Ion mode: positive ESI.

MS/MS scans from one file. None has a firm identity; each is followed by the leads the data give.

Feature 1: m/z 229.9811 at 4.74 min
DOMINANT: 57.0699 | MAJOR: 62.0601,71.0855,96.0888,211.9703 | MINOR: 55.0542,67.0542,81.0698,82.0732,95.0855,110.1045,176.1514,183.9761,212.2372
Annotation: The ion is C8H9BrNO2+. This scan alone may not settle the call.

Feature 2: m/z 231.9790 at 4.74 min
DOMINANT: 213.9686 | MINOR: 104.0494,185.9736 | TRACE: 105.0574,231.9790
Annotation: Neutral losses: H2O to 213.9686, CH2O2 to 185.9736.

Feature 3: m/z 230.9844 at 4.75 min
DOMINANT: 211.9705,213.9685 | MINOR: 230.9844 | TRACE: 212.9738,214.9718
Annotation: Likely formula C8H8BrNO2 ([M+H]+, ion C8H9BrNO2+). What was isolated is the M+1 isotope of that ion. Confidence 0.93.

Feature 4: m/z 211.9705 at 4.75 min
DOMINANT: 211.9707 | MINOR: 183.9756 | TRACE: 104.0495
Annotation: The ion is C8H7BrNO+. Confidence 0.99.
Annotated peaks: 104.0495 = C7H6N+ loss of CHBrO; 183.9756 = C7H7BrN+ loss of CO; 211.9707 = C8H7BrNO+ precursor
Structure candidates for C8H6BrNO [M+H]+, most likely first: 4-bromo-1,3-dihydroindol-2-one, O=C1Cc2c(Br)cccc2N1 (4%); 5-Bromooxindole, O=C1Cc2cc(Br)ccc2N1 (4%); 7-bromo-1,3-dihydroindol-2-one, O=C1Cc2cccc(Br)c2N1 (3%); other (89%)

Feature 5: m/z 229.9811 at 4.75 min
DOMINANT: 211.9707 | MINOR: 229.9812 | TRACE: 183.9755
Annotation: Likely formula C8H8BrNO2 ([M+H]+, ion C8H9BrNO2+). Likely class: Benzene and substituted derivatives. Confidence 1.00.
Annotated peaks: 183.9755 = C7H7BrN+ loss of CH2O2; 211.9707 = C8H7BrNO+ loss of H2O; 229.9812 = C8H9BrNO2+ precursor
Structure candidates for C8H8BrNO2 [M+H]+, most likely first: 2-amino-3-bromo-5-methylbenzoic acid, Cc1cc(Br)c(N)c(C(=O)O)c1 (7%); 2-amino-5-bromo-3-methylbenzoic acid, Cc1cc(Br)cc(C(=O)O)c1N (6%); other (87%)

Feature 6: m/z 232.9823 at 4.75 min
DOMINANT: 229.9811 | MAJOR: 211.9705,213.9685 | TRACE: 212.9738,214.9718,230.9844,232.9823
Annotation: Reads as inorganic or metal-containing ion. Confidence 0.80.

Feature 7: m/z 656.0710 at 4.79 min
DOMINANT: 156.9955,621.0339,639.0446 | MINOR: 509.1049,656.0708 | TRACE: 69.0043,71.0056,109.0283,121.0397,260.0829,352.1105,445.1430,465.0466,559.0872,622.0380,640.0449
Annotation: Neutral losses: NH3 to 639.0446, H2O + NH3 to 621.0339. Low-mass fragments fit 109.0283 C6H5O2+.

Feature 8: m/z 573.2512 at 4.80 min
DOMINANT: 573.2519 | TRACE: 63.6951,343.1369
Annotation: The ion is C25H42NaO13+. This scan alone may not settle the call.

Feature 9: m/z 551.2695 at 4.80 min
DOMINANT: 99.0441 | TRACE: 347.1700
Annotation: Ion formula probably C25H43O13+. Confidence 0.62.
Annotated peaks: 99.0441 = C5H7O2+

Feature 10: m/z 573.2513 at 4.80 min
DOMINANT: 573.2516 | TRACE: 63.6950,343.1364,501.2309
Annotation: Likely formula C25H42O13 ([M+Na]+, ion C25H42NaO13+).

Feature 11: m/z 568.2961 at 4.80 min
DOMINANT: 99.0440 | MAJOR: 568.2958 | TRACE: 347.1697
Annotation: Likely formula C25H42O13 ([M+NH4]+, ion C25H46NO13+). Confidence 0.86.
Annotated peaks: 99.0440 = C5H7O2+; 347.1697 = C16H27O8+; 568.2958 = C25H46NO13+ precursor

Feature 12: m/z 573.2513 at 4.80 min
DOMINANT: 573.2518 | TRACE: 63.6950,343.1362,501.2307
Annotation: Likely formula C25H42O13 ([M+Na]+, ion C25H42NaO13+).

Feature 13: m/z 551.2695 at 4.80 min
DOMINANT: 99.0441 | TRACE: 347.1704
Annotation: Ion formula probably C25H43O13+. Confidence 0.62.
Annotated peaks: 99.0441 = C5H7O2+; 347.1704 = C16H27O8+

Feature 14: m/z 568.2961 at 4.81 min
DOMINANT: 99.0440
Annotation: Likely formula C25H42O13 ([M+NH4]+, ion C25H46NO13+). Confidence 0.86.
Annotated peaks: 99.0440 = C5H7O2+

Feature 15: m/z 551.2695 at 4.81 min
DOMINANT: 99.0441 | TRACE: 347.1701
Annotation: Ion formula probably C25H43O13+. Confidence 0.62.
Annotated peaks: 99.0441 = C5H7O2+; 347.1701 = C16H27O8+
